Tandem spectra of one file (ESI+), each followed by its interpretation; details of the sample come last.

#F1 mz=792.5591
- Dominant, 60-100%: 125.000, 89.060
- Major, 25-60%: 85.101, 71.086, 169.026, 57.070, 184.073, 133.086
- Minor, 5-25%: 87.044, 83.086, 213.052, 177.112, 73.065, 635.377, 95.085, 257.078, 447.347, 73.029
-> By mass alone: 133.086 C6H13O3+, 95.085 C7H11+, 89.060 C4H9O2+, 87.044 C4H7O2+, 85.101 C6H13+, 83.086 C6H11+, 73.065 C4H9O+, 73.029 C3H5O2+, 71.086 C5H11+, 57.070 C4H9+. Commonly read as 133.086 (polyethylene glycol unit), 89.060 (polyethylene glycol unit), though other structures fit. No formula scored well. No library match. Observed at 5.2 min.

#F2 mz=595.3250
- Dominant, 60-100%: 180.990 [C4H6O6P+], 99.008 [C4H3O3+]
- Major, 25-60%: 89.023 [C3H5O3+], 57.070 [C4H9+]
- Minor, 5-25%: 152.995 [C3H6O5P+], 162.979 [C4H4O5P+], 237.052 [C8H14O6P+], 155.070 [C8H11O3+], 71.013 [C3H3O2+], 409.126 [C16H26O10P+], 117.018 [C4H5O4+], 98.984 [H4O4P+], 173.081 [C8H13O4+], 253.047 [C8H14O7P+], 145.086 [C7H13O3+]
- Trace, 0-5%: 447.347, 199.000 [C4H8O7P+], 353.064 [C12H18O10P+]
-> Tentative composition C28H52O11P+. Estimated probability 0.65. Observed at 5.2 min.

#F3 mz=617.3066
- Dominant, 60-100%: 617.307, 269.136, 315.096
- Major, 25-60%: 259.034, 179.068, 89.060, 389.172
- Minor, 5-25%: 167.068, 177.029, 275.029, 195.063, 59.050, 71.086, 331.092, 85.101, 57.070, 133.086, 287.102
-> By mass alone: 89.060 C4H9O2+, 85.101 C6H13+, 71.086 C5H11+, 59.050 C3H7O+, 57.070 C4H9+. Commonly read as 89.060 (polyethylene glycol unit), though other structures fit. No formula scored well. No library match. Observed at 5.2 min.

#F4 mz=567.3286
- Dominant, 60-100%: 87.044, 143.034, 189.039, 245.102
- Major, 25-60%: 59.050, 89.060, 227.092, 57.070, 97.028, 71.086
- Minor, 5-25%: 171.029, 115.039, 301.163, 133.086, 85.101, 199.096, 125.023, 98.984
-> By mass alone: 115.039 C5H7O3+, 89.060 C4H9O2+, 87.044 C4H7O2+, 85.101 C6H13+, 71.086 C5H11+, 59.050 C3H7O+, 57.070 C4H9+. Commonly read as 89.060 (polyethylene glycol unit), though other structures fit. Candidate ion formulas, none certain: C29H47N2O9+ 0.25; C27H52O10P+ 0.21; C34H47O7+ 0.08. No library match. Observed at 5.2 min.

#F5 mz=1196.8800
- Dominant, 60-100%: 59.050 [C3H7O+]
- Major, 25-60%: 117.091 [C6H13O2+]
- Minor, 5-25%: 57.034 [C3H5O+], 175.133 [C9H19O3+], 115.075 [C6H11O2+]
- Trace, 0-5%: 87.044 [C4H7O2+], 99.081 [C6H11O+], 447.350, 233.175, 101.096, 157.123, 60.053, 81.070
-> Tentatively CC(O)COC(C)COC(C)COC(C)COC(C)COC(C)COC(C)COC(C)COC(C)COC(C)COC(C)COC(C)COC(C)COC(C)COC(C)COC(C)COC(C)COC(C)COC(C)COC(C)CO (C60H122O21, [M+NH4]+). Likely class: Organooxygen compounds. Estimated probability 0.53. Observed at 5.2 min.
Candidates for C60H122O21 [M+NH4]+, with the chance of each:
  53% CC(O)COC(C)COC(C)COC(C)COC(C)COC(C)COC(C)COC(C)COC(C)COC(C)COC(C)COC(C)COC(C)COC(C)COC(C)COC(C)COC(C)COC(C)COC(C)COC(C)CO
  47% something else

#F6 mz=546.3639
- Dominant, 60-100%: 251.055 [C12H11O6+]
- Major, 25-60%: 223.060 [C11H11O5+], 325.128, 269.065 [C12H13O7+], 177.055 [C10H9O3+]
- Minor, 5-25%: 207.065 [C11H11O4+], 179.070 [C10H11O3+], 381.191, 205.050 [C11H9O4+], 307.117, 252.058, 195.065 [C10H11O4+], 279.122 [C15H19O5+], 241.070 [C11H13O6+], 297.133 [C15H21O6+], 326.131, 151.076 [C9H11O2+], 224.063
-> Ion C28H52NO9+, likely [M+NH4]+ of C28H48O9; structure open. Estimated probability 0.88. Observed at 5.2 min.

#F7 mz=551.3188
- Dominant, 60-100%: 551.319 [precursor]
- Minor, 5-25%: 449.251 [C23H38NaO7+], 477.246 [C24H38NaO8+ (C4H10O lost)]
- Trace, 0-5%: 283.263 [C18H35O2+], 57.070 [C4H9+], 450.254, 71.086 [C5H11+], 89.060 [C4H9O2+], 451.267, 85.101 [C6H13+], 478.247, 133.086 [C6H13O3+], 495.254 [C24H40NaO9+ (C4H8 lost)], 59.050 [C3H7O+], 393.188 [C19H30NaO7+], 59.061, 421.183 [C20H30NaO8+], 125.000
-> Tentative composition C28H48NaO9+. Estimated probability 0.64. Observed at 5.2 min.

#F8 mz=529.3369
- Dominant, 60-100%: 251.055 [C12H11O6+], 223.060 [C11H11O5+]
- Major, 25-60%: 269.065 [C12H13O7+], 177.055 [C10H9O3+], 325.128
- Minor, 5-25%: 207.065 [C11H11O4+], 179.070 [C10H11O3+], 205.050 [C11H9O4+], 195.065 [C10H11O4+], 307.117, 279.122 [C15H19O5+], 252.058, 57.070 [C4H9+], 241.071 [C11H13O6+], 151.076 [C9H11O2+], 71.086 [C5H11+], 89.060 [C4H9O2+], 224.064
-> Tentative composition C28H49O9+. This ion alone may not settle the call. Estimated probability 0.85. Observed at 5.2 min.

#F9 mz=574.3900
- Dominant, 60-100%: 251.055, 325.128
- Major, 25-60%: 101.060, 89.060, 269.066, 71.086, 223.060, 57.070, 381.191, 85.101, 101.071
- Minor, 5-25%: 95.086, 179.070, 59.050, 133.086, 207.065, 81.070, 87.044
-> By mass alone: 101.071 C4H9N2O+, 95.086 C7H11+, 89.060 C4H9O2+, 87.044 C4H7O2+, 85.101 C6H13+, 81.070 C6H9+, 71.086 C5H11+, 59.050 C3H7O+, 57.070 C4H9+. Commonly read as 89.060 (polyethylene glycol unit), though other structures fit. Candidate ion formulas, none certain: C30H57NO7P+ 0.18. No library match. Observed at 5.2 min.

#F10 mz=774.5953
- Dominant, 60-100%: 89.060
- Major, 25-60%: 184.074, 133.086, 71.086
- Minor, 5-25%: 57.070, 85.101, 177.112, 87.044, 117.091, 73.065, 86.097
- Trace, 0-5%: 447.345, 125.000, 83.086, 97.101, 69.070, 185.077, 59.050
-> By mass alone: 117.091 C6H13O2+, 89.060 C4H9O2+, 87.044 C4H7O2+, 86.097 C5H12N+, 85.101 C6H13+, 73.065 C4H9O+, 71.086 C5H11+, 57.070 C4H9+. Commonly read as 89.060 (polyethylene glycol unit), though other structures fit. No formula scored well. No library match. Observed at 5.2 min.

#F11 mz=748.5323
- Dominant, 60-100%: 184.074 [C5H15NO4P+]
- Major, 25-60%: 125.000 [C2H6O4P+], 85.101 [C6H13+], 89.060 [C4H9O2+], 169.026 [C4H10O5P+], 71.086 [C5H11+], 57.070 [C4H9+]
- Minor, 5-25%: 133.086 [C6H13O3+], 86.097, 87.044 [C4H7O2+], 185.077, 117.091 [C6H13O2+], 83.086 [C6H11+], 213.053 [C6H14O6P+], 591.355, 59.050 [C3H7O+]
- Trace, 0-5%: 257.079 [C8H18O7P+], 177.112 [C8H17O4+]
-> Tentative composition C36H79NO12P+. This scan alone may not settle the call. Estimated probability 0.71. Observed at 5.2 min.

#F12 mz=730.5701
- Dominant, 60-100%: 89.060 [C4H9O2+]
- Major, 25-60%: 133.086 [C6H13O3+], 57.070 [C4H9+]
- Minor, 5-25%: 71.086 [C5H11+], 85.101 [C6H13+], 177.112 [C8H17O4+], 87.044 [C4H7O2+], 117.091 [C6H13O2+], 73.065 [C4H9O+], 59.050 [C3H7O+], 97.101 [C7H13+], 447.348
- Trace, 0-5%: 83.086 [C6H11+], 69.070 [C5H9+], 90.063, 131.070, 299.295, 125.000
-> [M+NH4]+ of C37H76O12; a weak lead is CCCCCCCCCCCCCCCOCCOCCOCCOCCOCCOCCOCCOCCOCCOCCOCCO or something close to it. Estimated probability 0.51. Observed at 5.2 min.
Candidates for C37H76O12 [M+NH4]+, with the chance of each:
  51% CCCCCCCCCCCCCCCOCCOCCOCCOCCOCCOCCOCCOCCOCCOCCOCCO
  49% something else

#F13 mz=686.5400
- Dominant, 60-100%: 89.060 [C4H9O2+]
- Major, 25-60%: 133.086 [C6H13O3+], 71.086 [C5H11+]
- Minor, 5-25%: 57.070 [C4H9+], 85.101 [C6H13+], 177.112 [C8H17O4+], 87.044 [C4H7O2+], 73.065 [C4H9O+], 117.091 [C6H13O2+], 97.101 [C7H13+], 447.348, 83.086 [C6H11+]
- Trace, 0-5%: 69.070, 299.294, 90.063, 111.117, 131.070, 221.138
-> [M+NH4]+ of C35H72O11; a weak lead is CCCCCCCCCCCCCCCOCCOCCOCCOCCOCCOCCOCCOCCOCCOCCO or something close to it. Likely class: Organooxygen compounds. Estimated probability 0.53. Observed at 5.2 min.
Candidates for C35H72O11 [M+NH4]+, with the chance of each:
  40% CCCCCCCCCCCCCCCOCCOCCOCCOCCOCCOCCOCCOCCOCCOCCO
  60% something else

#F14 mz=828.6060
- Dominant, 60-100%: 309.278 [C20H37O2+]
- Major, 25-60%: 89.060 [C4H9O2+]
- Minor, 5-25%: 133.086 [C6H13O3+], 310.282, 184.073
- Trace, 0-5%: 95.086 [C7H11+], 177.112 [C8H17O4+], 87.044, 69.070, 83.086, 81.070, 97.101, 109.101, 353.306, 67.055, 447.347, 57.070, 71.086
-> [M+NH4]+ of C42H82O14; a weak lead is CCCCCCCCC=CCCCCCCCC(=O)OCCOCCOCCOCCOCCOCCOCCOCCOCCOCCOCCOCCO or something close to it. Estimated probability 0.69. Observed at 5.3 min.
Candidates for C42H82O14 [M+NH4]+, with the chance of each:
  69% CCCCCCCCC=CCCCCCCCC(=O)OCCOCCOCCOCCOCCOCCOCCOCCOCCOCCOCCOCCO
  31% something else

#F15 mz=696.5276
- Dominant, 60-100%: 309.279 [C20H37O2+]
- Minor, 5-25%: 89.060 [C4H9O2+], 310.282, 133.086 [C6H13O3+]
- Trace, 0-5%: 69.070, 177.112, 83.086, 95.086, 81.070, 97.101, 109.101, 67.055, 55.055, 87.044, 353.306, 121.101, 57.070
-> [M+NH4]+ of C36H70O11; a weak lead is CCCCCCCCC=CCCCCCCCC(=O)OCCOCCOCCOCCOCCOCCOCCOCCOCCO or something close to it. Likely class: Fatty Acyls. Estimated probability 0.65. Observed at 5.3 min.
Candidates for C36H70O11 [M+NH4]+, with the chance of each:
  65% CCCCCCCCC=CCCCCCCCC(=O)OCCOCCOCCOCCOCCOCCOCCOCCOCCO
  35% something else

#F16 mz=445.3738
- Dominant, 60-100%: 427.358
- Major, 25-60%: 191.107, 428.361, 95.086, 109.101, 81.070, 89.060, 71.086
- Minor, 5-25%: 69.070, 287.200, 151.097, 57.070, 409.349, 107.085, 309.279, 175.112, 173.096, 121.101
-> By mass alone: 121.101 C9H13+, 109.101 C8H13+, 107.085 C8H11+, 95.086 C7H11+, 89.060 C4H9O2+, 81.070 C6H9+, 71.086 C5H11+, 69.070 C5H9+, 57.070 C4H9+. Commonly read as 89.060 (polyethylene glycol unit), though other structures fit. No formula scored well. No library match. Observed at 5.3 min.

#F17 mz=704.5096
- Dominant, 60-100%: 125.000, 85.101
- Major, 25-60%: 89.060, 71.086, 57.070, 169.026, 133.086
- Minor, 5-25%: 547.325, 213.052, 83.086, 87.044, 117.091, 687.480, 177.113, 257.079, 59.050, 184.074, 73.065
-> Candidate ion formulas, none certain: C33H76N3O8P2+ 0.50. If C33H76N3O8P2+: main product ions: 687.480 C33H73N2O8P2+, 547.325 C23H53N2O8P2+, 184.074 C5H15NO4P+, 169.026 C4H10O5P+, 125.000 C2H6O4P+, 117.091 C6H13O2+, 87.044 C4H7O2+, 85.101 C6H13+, 83.086 C6H11+, 73.065 C4H9O+, 71.086 C5H11+, 59.050 C3H7O+, 57.070 C4H9+. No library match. Observed at 5.3 min.

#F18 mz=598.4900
- Dominant, 60-100%: 89.060
- Major, 25-60%: 133.086, 71.086 [C5H11+]
- Minor, 5-25%: 57.070 [C4H9+], 85.101 [C6H13+], 177.112, 117.091 [C6H13O2+], 87.044 [C4H7O2+], 73.065 [C4H9O+], 59.050 [C3H7O+], 97.101 [C7H13+]
- Trace, 0-5%: 371.228 [C16H35O9+], 83.086 [C6H11+], 447.347, 90.063, 299.294, 125.000, 69.070
-> [M+NH4]+ of C31H64O9; a weak lead is CCCCCCCCCCCCCCCOCCOCCOCCOCCOCCOCCOCCOCCO or something close to it. Likely class: Organooxygen compounds. Estimated probability 0.64. Observed at 5.3 min.
Candidates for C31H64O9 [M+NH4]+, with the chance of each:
  64% CCCCCCCCCCCCCCCOCCOCCOCCOCCOCCOCCOCCOCCO
  36% something else

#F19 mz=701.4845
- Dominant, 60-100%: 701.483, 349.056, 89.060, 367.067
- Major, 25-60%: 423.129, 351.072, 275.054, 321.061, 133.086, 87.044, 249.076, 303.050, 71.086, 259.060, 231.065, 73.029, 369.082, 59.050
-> Tentative composition C36H70NaO11+. This ion alone may not settle the call. Observed at 5.3 min.

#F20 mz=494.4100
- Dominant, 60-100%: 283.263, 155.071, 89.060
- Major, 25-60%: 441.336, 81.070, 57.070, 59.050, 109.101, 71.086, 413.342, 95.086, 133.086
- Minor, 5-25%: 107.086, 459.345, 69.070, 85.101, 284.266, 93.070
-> By mass alone: 155.071 C8H11O3+, 133.086 C6H13O3+, 109.101 C8H13+, 107.086 C8H11+, 95.086 C7H11+, 93.070 C7H9+, 89.060 C4H9O2+, 85.101 C6H13+, 81.070 C6H9+, 71.086 C5H11+, 69.070 C5H9+, 59.050 C3H7O+, 57.070 C4H9+. Commonly read as 133.086 (polyethylene glycol unit), 89.060 (polyethylene glycol unit), though other structures fit. No formula scored well. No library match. Observed at 5.3 min.

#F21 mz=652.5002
- Dominant, 60-100%: 309.279 [C20H37O2+]
- Minor, 5-25%: 310.282, 89.060, 133.086
- Trace, 0-5%: 59.050, 69.070, 95.086, 83.086, 81.070, 177.112, 97.101, 87.044, 55.055, 109.101, 353.305, 57.070, 67.055, 121.101
-> [M+NH4]+ of C34H66O10; a weak lead is CCCCCCCCC=CCCCCCCCC(=O)OCCOCCOCCOCCOCCOCCOCCOCCO or something close to it. Likely class: Fatty Acyls. Estimated probability 0.59. Observed at 5.3 min.
Candidates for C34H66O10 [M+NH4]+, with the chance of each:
  59% CCCCCCCCC=CCCCCCCCC(=O)OCCOCCOCCOCCOCCOCCOCCOCCO
  41% something else

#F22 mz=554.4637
- Dominant, 60-100%: 89.060
- Major, 25-60%: 133.086, 71.086 [C5H11+], 57.070 [C4H9+]
- Minor, 5-25%: 85.101 [C6H13+], 177.112, 327.201 [C14H31O8+], 73.065 [C4H9O+], 447.348, 97.101 [C7H13+]
- Trace, 0-5%: 83.086 [C6H11+], 87.044 [C4H7O2+], 73.029 [C3H5O2+], 125.000, 537.437 [C29H61O8+ (NH3 lost)], 415.248, 117.091 [C6H13O2+], 275.091
-> Ion C29H64NO8+, likely [M+NH4]+ of C29H60O8; structure open. Estimated probability 0.87. Observed at 5.3 min.
Candidates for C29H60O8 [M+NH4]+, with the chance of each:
  30% CCCCCCCCCCCCCCCOCCOCCOCCOCCOCCOCCOCCO
  70% something else

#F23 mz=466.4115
- Dominant, 60-100%: 89.060
- Major, 25-60%: 133.086, 71.086 [C5H11+], 239.149 [C10H23O6+]
- Minor, 5-25%: 57.070 [C4H9+], 85.101 [C6H13+], 449.385 [C25H53O6+ (NH3 lost)], 177.112, 73.065 [C4H9O+], 450.388
- Trace, 0-5%: 151.097 [C6H15O4+], 97.101 [C7H13+], 447.347, 117.091, 83.086, 90.063, 240.153, 299.294
-> [M+NH4]+ of C25H52O6; a weak lead is CCCCCCCCCCCCCCCOCCOCCOCCOCCOCCO or something close to it. Likely class: Organooxygen compounds. Estimated probability 0.54. Observed at 5.3 min.
Candidates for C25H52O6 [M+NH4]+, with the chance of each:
  54% CCCCCCCCCCCCCCCOCCOCCOCCOCCOCCO
  46% something else

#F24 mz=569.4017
- Dominant, 60-100%: 569.403 [precursor]
- Minor, 5-25%: 89.060, 133.086, 71.086 [C5H11+], 57.070 [C4H9+], 73.029 [C3H5O2+], 59.050 [C3H7O+], 85.101 [C6H13+], 87.044 [C4H7O2+]
- Trace, 0-5%: 177.113, 101.060 [C5H9O2+], 117.091 [C6H13O2+], 81.070 [C6H9+], 95.086 [C7H11+], 83.086 [C6H11+], 69.070 [C5H9+], 447.349 [C28H47O4+], 93.070 [C7H9+]
-> [M+Na]+ of C30H58O8; a weak lead is CCCCCCCCC=CCCCCCCCC(=O)OCCOCCOCCOCCOCCOCCO or something close to it. This ion alone may not settle the call. Estimated probability 0.50. Observed at 5.3 min.

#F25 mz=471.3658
- Dominant, 60-100%: 471.368 [precursor]
- Minor, 5-25%: 89.060, 95.086 [C7H11+], 109.101 [C8H13+], 71.086 [C5H11+], 57.070 [C4H9+], 81.070 [C6H9+], 133.086, 69.070 [C5H9+], 121.101 [C9H13+], 93.070 [C7H9+], 155.107 [C9H15O2+], 83.086 [C6H11+]
- Trace, 0-5%: 107.086 [C8H11+], 111.081 [C7H11O+], 147.118 [C11H15+], 135.117 [C10H15+], 189.165
-> Tentative composition C27H51O6+. This ion alone may not settle the call. Estimated probability 0.75. Observed at 5.4 min.

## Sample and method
Instrument: Q Exactive
Study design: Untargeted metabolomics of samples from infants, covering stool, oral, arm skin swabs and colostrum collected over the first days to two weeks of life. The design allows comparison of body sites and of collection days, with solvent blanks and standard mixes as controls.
This injection: run type: medium control; extract: ethanol-water (9:1); method: C18 reverse phase, positive ESI, Q Exactive
Accession: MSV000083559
